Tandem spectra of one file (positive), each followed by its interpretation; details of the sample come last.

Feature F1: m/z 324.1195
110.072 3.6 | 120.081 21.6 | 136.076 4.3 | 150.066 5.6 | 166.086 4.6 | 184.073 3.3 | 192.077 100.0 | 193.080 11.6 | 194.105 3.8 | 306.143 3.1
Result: Mass differences fit C5H8O4 to 192.077. Fragments with one fitting formula: 120.081 C8H10N+. Possible markers: 120.081 (phenylalanine immonium). Formula candidates: C14H18N3O6+ (83% of fragment height). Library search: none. Elutes at 33 s.

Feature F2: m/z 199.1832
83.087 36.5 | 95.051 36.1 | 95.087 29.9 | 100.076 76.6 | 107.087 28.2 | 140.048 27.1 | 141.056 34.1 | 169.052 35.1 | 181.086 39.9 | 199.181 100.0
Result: Formula: undetermined. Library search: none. Elutes at 5 s.

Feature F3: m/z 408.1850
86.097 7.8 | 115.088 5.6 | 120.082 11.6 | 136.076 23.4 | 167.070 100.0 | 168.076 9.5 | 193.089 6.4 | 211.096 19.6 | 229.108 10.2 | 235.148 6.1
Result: The ion is C17H30NO10+. This scan alone may not settle the call. Confidence 0.96. Elutes at 41 s.
Fragment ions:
167.070 = C9H11O3+
211.096 = C11H15O4+
229.108 = C11H17O5+

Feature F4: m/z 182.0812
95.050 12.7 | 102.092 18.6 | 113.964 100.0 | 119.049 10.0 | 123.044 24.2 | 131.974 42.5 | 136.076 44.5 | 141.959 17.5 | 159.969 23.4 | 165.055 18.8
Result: The ion is C9H12NO3+. Some main peaks are unassigned, so the spectrum may be mixed. Elutes at 35 s.

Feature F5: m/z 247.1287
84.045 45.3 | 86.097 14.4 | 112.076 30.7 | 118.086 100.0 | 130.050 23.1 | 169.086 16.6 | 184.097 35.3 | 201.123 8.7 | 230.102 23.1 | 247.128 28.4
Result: Tentatively aspartylleucine, CC(C)CC(NC(=O)C(N)CC(=O)O)C(=O)O or a related isomer (C10H18N2O5, [M+H]+). Likely class: Carboxylic acids and derivatives. This scan alone may not settle the call. Confidence 0.55. Elutes at 36 s.
Fragment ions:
84.045 = C4H6NO+
86.097 = C5H12N+
112.076 = C6H10NO+
118.086 = C5H12NO2+
130.050 = C5H8NO3+
169.086 = C9H13O3+ (CH6N2O2 lost)
184.097 = C9H14NO3+ (CH5NO2 lost)
201.123 = C9H17N2O3+ (CH2O2 lost)
230.102 = C10H16NO5+ (NH3 lost)
247.128 = C10H19N2O5+ (precursor)
Chance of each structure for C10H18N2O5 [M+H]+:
aspartylleucine, CC(C)CC(NC(=O)C(N)CC(=O)O)C(=O)O: 55%
Asp-Ile, CCC(C)C(NC(=O)C(N)CC(=O)O)C(=O)O: 7%
none of these: 38%

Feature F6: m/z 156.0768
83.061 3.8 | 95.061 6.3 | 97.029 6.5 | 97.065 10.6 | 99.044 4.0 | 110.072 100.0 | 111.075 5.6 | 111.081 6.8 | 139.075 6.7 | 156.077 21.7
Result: [M+H]+ of C6H9N3O2, probably histidine, NC(Cc1c[nH]cn1)C(=O)O. Likely class: Carboxylic acids and derivatives. Confidence 0.78. Elutes at 34 s.
Fragment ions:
95.061 = C5H7N2+ (CH3NO2 lost)
97.029 = C5H5O2+ (CH5N3 lost)
99.044 = C5H7O2+ (CH3N3 lost)
110.072 = C5H8N3+ histidine immonium
156.077 = C6H10N3O2+ (precursor)
Chance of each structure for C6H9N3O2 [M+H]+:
histidine, NC(Cc1c[nH]cn1)C(=O)O: 78%
2-(2-amino-1H-imidazol-5-yl)propanoic acid, CC(C(=O)O)c1cnc(N)[nH]1: 4%
none of these: 18%

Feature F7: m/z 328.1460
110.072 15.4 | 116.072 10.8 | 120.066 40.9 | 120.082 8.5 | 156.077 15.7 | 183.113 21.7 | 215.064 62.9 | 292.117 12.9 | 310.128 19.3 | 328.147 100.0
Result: Ion formula probably C12H23N3NaO6+. Confidence 0.51. Elutes at 40 s.
Fragment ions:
110.072 = C5H8N3+
120.066 = C4H10NO3+
156.077 = C6H10N3O2+
183.113 = C9H15N2O2+
215.064 = C6H12N2NaO5+
328.147 = C12H23N3NaO6+ (precursor)

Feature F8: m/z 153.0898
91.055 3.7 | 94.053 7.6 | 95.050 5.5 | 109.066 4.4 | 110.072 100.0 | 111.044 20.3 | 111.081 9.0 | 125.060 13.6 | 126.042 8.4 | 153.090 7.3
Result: Likely formula C9H12O2 ([M+H]+, ion C9H13O2+). Elutes at 25 s.

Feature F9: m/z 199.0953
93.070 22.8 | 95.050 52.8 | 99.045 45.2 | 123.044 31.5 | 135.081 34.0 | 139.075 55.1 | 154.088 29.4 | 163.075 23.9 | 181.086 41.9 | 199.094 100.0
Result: Mass differences fit H2O to 181.086, 2 H2O to 163.075, C2H4O2 to 139.075, CH2O2 + H2O to 135.081. Fragments with one fitting formula: 123.044 C7H7O2+, 99.045 C5H7O2+, 95.050 C6H7O+, 93.070 C7H9+. Formula: undetermined. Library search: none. Elutes at 46 s.

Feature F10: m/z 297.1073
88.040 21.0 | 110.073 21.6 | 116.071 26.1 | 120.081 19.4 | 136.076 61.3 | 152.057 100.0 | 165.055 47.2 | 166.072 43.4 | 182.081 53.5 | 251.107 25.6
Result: Ion formula probably C13H17N2O6+. This scan alone may not settle the call. Confidence 0.78. Elutes at 36 s.
Fragment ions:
88.040 = C3H6NO2+
116.071 = C5H10NO2+
120.081 = C8H10N+
136.076 = C8H10NO+
165.055 = C9H9O3+
182.081 = C9H12NO3+

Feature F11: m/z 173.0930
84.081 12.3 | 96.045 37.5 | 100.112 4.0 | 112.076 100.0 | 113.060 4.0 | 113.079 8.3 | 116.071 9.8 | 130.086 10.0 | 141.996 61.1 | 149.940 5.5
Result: Likely formula C7H12N2O3 ([M+H]+, ion C7H13N2O3+). Confidence 0.82. Elutes at 31 s.
Fragment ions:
84.081 = C5H10N+ (C2H3NO3 lost)
96.045 = C5H6NO+ (C2H7NO2 lost)
112.076 = C6H10NO+ (CH3NO2 lost)
116.071 = C5H10NO2+ (C2H3NO lost)
130.086 = C6H12NO2+ (HNCO lost)

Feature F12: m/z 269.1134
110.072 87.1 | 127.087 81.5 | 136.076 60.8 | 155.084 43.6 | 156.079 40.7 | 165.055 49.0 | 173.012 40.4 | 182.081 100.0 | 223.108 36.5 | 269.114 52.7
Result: Likely Ser-Tyr, NC(CO)C(=O)NC(Cc1ccc(O)cc1)C(=O)O or a close isomer (C12H16N2O5, [M+H]+). Likely class: Carboxylic acids and derivatives. Confidence 0.82. Elutes at 33 s.
Fragment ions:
127.087 = C6H11N2O+
136.076 = C8H10NO+
165.055 = C9H9O3+
182.081 = C9H12NO3+ (C3H5NO2 lost)
223.108 = C11H15N2O3+ (CH2O2 lost)
269.114 = C12H17N2O5+ (precursor)
Chance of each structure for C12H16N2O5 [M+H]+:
Ser-Tyr, NC(CO)C(=O)NC(Cc1ccc(O)cc1)C(=O)O: 41%
none of these: 59%

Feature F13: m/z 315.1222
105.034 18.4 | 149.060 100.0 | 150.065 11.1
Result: [M+H]+ of C18H18O5; best candidate, uncertain: Diethylene glycol dibenzoate, O=C(OCCOCCOC(=O)c1ccccc1)c1ccccc1. Confidence 0.52. Elutes at 15 s.
Fragment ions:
105.034 = C7H5O+
149.060 = C9H9O2+
Chance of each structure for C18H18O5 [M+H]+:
Diethylene glycol dibenzoate, O=C(OCCOCCOC(=O)c1ccccc1)c1ccccc1: 52%
none of these: 48%

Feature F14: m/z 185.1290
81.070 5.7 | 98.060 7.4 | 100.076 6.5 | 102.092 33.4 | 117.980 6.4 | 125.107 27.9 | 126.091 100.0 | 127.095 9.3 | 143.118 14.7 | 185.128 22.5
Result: Likely formula C9H16N2O2 ([M+H]+, ion C9H17N2O2+). Confidence 0.81. Elutes at 40 s.
Fragment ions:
81.070 = C6H9+
98.060 = C5H8NO+ (C4H9NO lost)
100.076 = C5H10NO+ (C4H7NO lost)
102.092 = C5H12NO+ (C4H5NO lost)
125.107 = C7H13N2+ (C2H4O2 lost)
126.091 = C7H12NO+ (C2H5NO lost)
143.118 = C7H15N2O+ (C2H2O lost)
185.128 = C9H17N2O2+ (precursor)
Chance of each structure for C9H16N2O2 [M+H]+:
N-[3-(2-oxopyrrolidin-1-yl)propyl]acetamide, CC(=O)NCCCN1CCCC1=O: 47%
none of these: 53%

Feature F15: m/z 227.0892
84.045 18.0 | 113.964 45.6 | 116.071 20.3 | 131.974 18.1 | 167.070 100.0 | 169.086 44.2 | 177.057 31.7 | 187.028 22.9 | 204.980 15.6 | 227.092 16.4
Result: Likely formula C11H14O5 ([M+H]+, ion C11H15O5+). Some main peaks are unassigned, so the spectrum may be mixed. Elutes at 32 s.

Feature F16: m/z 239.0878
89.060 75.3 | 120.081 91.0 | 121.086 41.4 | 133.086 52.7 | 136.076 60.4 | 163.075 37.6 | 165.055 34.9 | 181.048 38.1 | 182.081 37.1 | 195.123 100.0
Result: Fragments with one fitting formula: 133.086 C6H13O3+, 89.060 C4H9O2+. Possible markers: 133.086 (polyethylene glycol unit), 89.060 (polyethylene glycol unit). Formula: undetermined. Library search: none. Elutes at 43 s.

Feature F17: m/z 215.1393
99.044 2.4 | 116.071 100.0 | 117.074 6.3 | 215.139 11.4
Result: Ion formula probably C10H19N2O3+. Confidence 0.65. Elutes at 36 s.
Fragment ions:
116.071 = C5H10NO2+ (C5H9NO lost)
215.139 = C10H19N2O3+ (precursor)

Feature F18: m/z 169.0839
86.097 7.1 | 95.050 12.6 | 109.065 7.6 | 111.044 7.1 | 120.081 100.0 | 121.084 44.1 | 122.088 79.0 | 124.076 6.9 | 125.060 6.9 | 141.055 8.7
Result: Fragments with one fitting formula: 125.060 C7H9O2+, 124.076 C7H10NO+, 111.044 C6H7O2+, 95.050 C6H7O+. Formula: undetermined. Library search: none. Elutes at 32 s.

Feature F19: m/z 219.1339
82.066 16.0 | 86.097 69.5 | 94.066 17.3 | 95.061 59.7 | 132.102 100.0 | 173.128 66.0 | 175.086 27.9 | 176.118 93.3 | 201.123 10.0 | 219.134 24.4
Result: Tentatively Serylleucine, CC(C)CC(NC(=O)C(N)CO)C(=O)O or a related isomer (C9H18N2O4, [M+H]+). Likely class: Carboxylic acids and derivatives. Confidence 0.52. Elutes at 37 s.
Fragment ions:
82.066 = C5H8N+
86.097 = C5H12N+
94.066 = C6H8N+
95.061 = C5H7N2+
132.102 = C6H14NO2+ (C3H5NO2 lost)
173.128 = C8H17N2O2+ (CH2O2 lost)
201.123 = C9H17N2O3+ (H2O lost)
219.134 = C9H19N2O4+ (precursor)

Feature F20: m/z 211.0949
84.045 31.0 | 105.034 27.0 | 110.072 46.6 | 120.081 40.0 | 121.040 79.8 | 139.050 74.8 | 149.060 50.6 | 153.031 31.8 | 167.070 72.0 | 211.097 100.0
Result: Fragments with one fitting formula: 139.050 C6H7N2O2+, 120.081 C8H10N+. Possible markers: 120.081 (phenylalanine immonium). Formula: undetermined. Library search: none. Elutes at 37 s.

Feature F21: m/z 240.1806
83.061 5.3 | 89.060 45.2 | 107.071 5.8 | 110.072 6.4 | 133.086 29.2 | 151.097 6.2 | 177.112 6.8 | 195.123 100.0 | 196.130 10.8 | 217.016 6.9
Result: [M+NH4]+ of C10H22O5, probably 3,6,9,12-Tetraoxatetradecan-1-ol, CCOCCOCCOCCOCCO. Likely class: Organooxygen compounds. Confidence 0.71. Elutes at 39 s.
Fragment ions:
89.060 = C4H9O2+
107.071 = C4H11O3+
151.097 = C6H15O4+ (C4H11NO lost)
177.112 = C8H17O4+ (C2H9NO lost)
195.123 = C8H19O5+ (C2H7N lost)
Chance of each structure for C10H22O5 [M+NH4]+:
3,6,9,12-Tetraoxatetradecan-1-ol, CCOCCOCCOCCOCCO: 71%
none of these: 29%

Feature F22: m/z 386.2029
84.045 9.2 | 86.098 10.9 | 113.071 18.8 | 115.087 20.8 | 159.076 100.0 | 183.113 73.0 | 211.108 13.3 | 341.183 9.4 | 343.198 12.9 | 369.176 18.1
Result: Ion formula probably C16H28N5O6+. This ion alone may not settle the call. Confidence 0.86. Elutes at 42 s.
Fragment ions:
84.045 = C4H6NO+
113.071 = C5H9N2O+
115.087 = C5H11N2O+
159.076 = C6H11N2O3+
183.113 = C9H15N2O2+
211.108 = C10H15N2O3+
341.183 = C15H25N4O5+ (CH3NO lost)
343.198 = C15H27N4O5+ (HNCO lost)
369.176 = C16H25N4O6+ (NH3 lost)

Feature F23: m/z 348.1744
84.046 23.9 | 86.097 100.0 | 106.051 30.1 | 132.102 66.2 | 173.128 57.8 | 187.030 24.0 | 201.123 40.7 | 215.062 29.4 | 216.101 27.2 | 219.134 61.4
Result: Fragments with one fitting formula: 86.097 C5H12N+. Possible markers: 86.097 (leucine or isoleucine immonium). Formula candidates: C14H26N3O7+ (50% of fragment height). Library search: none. Elutes at 46 s.

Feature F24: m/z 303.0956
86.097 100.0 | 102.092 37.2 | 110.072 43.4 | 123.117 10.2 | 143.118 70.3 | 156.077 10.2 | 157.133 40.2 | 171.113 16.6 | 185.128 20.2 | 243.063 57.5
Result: Tentatively H-phe-asp-oh, NC(Cc1ccccc1)C(=O)NC(CC(=O)O)C(=O)O or a related isomer (C13H16N2O5, [M+Na]+). Likely class: Carboxylic acids and derivatives. This ion alone may not settle the call. Confidence 0.62. Elutes at 34 s.
Fragment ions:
86.097 = C5H12N+
102.092 = C5H12NO+
123.117 = C9H15+
243.063 = C12H12NaO4+ (CH4N2O lost)

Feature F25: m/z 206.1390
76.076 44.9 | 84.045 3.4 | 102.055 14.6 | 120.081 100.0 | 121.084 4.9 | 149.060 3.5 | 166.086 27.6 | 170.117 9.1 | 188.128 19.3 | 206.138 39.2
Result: [M+H]+ of C9H19NO4, probably Dexpanthenol, CC(C)(CO)C(O)C(=O)NCCCO. Confidence 0.74. Elutes at 37 s.
Fragment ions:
76.076 = C3H10NO+
102.055 = C4H8NO2+
120.081 = C8H10N+ (CH10O4 lost)
170.117 = C9H16NO2+ (2 H2O lost)
188.128 = C9H18NO3+ (H2O lost)
206.138 = C9H20NO4+ (precursor)
Chance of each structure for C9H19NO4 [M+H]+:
Dexpanthenol, CC(C)(CO)C(O)C(=O)NCCCO: 74%
none of these: 26%

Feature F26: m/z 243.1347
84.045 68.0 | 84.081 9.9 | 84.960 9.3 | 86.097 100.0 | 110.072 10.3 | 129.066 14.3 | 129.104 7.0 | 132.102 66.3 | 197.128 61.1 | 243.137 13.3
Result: Likely formula C11H18N2O4 ([M+H]+, ion C11H19N2O4+). Likely class: Carboxylic acids and derivatives. Confidence 0.89. Elutes at 42 s.
Fragment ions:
84.045 = C4H6NO+
84.081 = C5H10N+
86.097 = C5H12N+
129.066 = C5H9N2O2+
132.102 = C6H14NO2+
197.128 = C10H17N2O2+ (CH2O2 lost)
Chance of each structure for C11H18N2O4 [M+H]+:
Pyroglutamylleucine, CC(C)CC(NC(=O)C1CCC(=O)N1)C(=O)O: 13%
CC(C)CC1NC(=O)C(CCC(=O)O)NC1=O: 3%
none of these: 84%

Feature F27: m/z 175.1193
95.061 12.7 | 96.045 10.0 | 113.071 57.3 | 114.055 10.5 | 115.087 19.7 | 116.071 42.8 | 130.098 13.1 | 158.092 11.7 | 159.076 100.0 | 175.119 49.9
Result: The ion is C6H15N4O2+. Confidence 0.92. Elutes at 36 s.
Fragment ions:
95.061 = C5H7N2+ (CH8N2O2 lost)
96.045 = C5H6NO+ (CH9N3O lost)
113.071 = C5H9N2O+ (CH6N2O lost)
114.055 = C5H8NO2+ (CH7N3 lost)
115.087 = C5H11N2O+ (CH4N2O lost)
116.071 = C5H10NO2+ (CH5N3 lost)
130.098 = C5H12N3O+ (CH3NO lost)
158.092 = C6H12N3O2+ (NH3 lost)
175.119 = C6H15N4O2+ (precursor)

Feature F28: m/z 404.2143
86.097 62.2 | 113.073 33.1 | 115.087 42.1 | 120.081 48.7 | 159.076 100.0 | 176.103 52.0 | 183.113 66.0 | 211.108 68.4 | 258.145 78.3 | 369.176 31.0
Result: Tentatively CC(C)C(NC(=O)C(N)CCC(=O)O)C(=O)NC(CCCNC(N)=O)C(=O)O or a related isomer (C16H29N5O7, [M+H]+). Confidence 0.63. Elutes at 34 s.
Fragment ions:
86.097 = C5H12N+
115.087 = C5H11N2O+
120.081 = C8H10N+
159.076 = C6H11N2O3+
176.103 = C6H14N3O3+
183.113 = C9H15N2O2+
211.108 = C10H15N2O3+
258.145 = C11H20N3O4+
369.176 = C16H25N4O6+ (H2O + NH3 lost)
Chance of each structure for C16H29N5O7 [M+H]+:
CC(C)C(NC(=O)C(N)CCC(=O)O)C(=O)NC(CCCNC(N)=O)C(=O)O: 63%
none of these: 37%

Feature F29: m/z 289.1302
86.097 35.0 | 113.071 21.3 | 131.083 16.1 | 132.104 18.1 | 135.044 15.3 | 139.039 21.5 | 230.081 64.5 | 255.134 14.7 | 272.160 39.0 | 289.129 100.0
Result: The ion is C14H17N4O3+. This scan alone may not settle the call. Confidence 0.91. Elutes at 46 s.
Fragment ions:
86.097 = C5H12N+
113.071 = C5H9N2O+
135.044 = C8H7O2+
139.039 = C7H7O3+
230.081 = C13H12NO3+ (CH5N3 lost)
289.129 = C14H17N4O3+ (precursor)

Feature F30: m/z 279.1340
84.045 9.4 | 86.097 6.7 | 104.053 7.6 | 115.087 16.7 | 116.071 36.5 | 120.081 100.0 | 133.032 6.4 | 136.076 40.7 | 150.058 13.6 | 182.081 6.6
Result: Tentatively tyrosyl-proline, NC(Cc1ccc(O)cc1)C(=O)N1CCCC1C(=O)O or a related isomer (C14H18N2O4, [M+H]+). Likely class: Carboxylic acids and derivatives. Confidence 0.60. Elutes at 33 s.
Fragment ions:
84.045 = C4H6NO+
86.097 = C5H12N+
115.087 = C5H11N2O+
116.071 = C5H10NO2+
120.081 = C8H10N+
136.076 = C8H10NO+
182.081 = C9H12NO3+ (C5H7NO lost)
Chance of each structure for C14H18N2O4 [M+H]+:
tyrosyl-proline, NC(Cc1ccc(O)cc1)C(=O)N1CCCC1C(=O)O: 27%
NC(Cc1ccc(O)cc1)C(=O)OC(=O)C1CCCN1: 6%
prolyltyrosine, O=C(O)C(Cc1ccc(O)cc1)NC(=O)C1CCCN1: 3%
none of these: 64%

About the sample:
Organism: Homo sapiens
MS platform: Q Exactive
Preparation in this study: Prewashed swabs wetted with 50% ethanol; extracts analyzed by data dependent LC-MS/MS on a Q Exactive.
Sample: material: skin and surface swab; extract: 50% ethanol swab
Dataset: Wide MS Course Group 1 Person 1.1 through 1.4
